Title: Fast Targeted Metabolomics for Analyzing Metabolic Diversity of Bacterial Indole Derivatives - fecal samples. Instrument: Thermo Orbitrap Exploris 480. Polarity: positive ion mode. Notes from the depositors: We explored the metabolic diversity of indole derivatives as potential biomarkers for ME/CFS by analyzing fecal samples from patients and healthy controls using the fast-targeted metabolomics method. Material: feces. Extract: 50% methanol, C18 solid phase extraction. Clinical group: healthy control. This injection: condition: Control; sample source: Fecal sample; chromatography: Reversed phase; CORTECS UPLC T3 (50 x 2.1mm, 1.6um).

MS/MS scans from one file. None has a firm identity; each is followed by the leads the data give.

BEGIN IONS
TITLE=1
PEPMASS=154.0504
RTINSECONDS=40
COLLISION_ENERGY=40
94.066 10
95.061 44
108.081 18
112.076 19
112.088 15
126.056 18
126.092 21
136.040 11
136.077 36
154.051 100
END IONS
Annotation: C7H8NO3+; most likely C7H7NO3 as [M+H]+. No structure assigned.

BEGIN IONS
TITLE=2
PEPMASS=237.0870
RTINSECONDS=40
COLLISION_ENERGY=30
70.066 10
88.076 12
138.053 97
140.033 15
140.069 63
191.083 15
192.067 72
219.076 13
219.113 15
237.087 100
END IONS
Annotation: C9H14N2NaO4+; most likely C9H14N2O4 as [M+Na]+. No structure assigned.
Assigned peaks: m/z 70.066 C4H8N+; m/z 88.076 C4H10NO+; m/z 138.053 C5H9NNaO2+; m/z 140.033 C4H7NNaO3+; m/z 140.069 C5H11NNaO2+; m/z 219.076 C9H12N2NaO3+; m/z 237.087 C9H14N2NaO4+ precursor

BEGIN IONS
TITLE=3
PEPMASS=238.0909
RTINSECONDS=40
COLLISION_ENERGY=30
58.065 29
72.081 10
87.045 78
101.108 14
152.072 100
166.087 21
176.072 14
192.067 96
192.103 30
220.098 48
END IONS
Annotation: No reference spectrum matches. No formula scored well. Low-mass fragments fit 166.087 C9H12NO2+, 152.072 C8H10NO2+, 87.045 C4H7O2+, 72.081 C4H10N+, 58.065 C3H8N+.
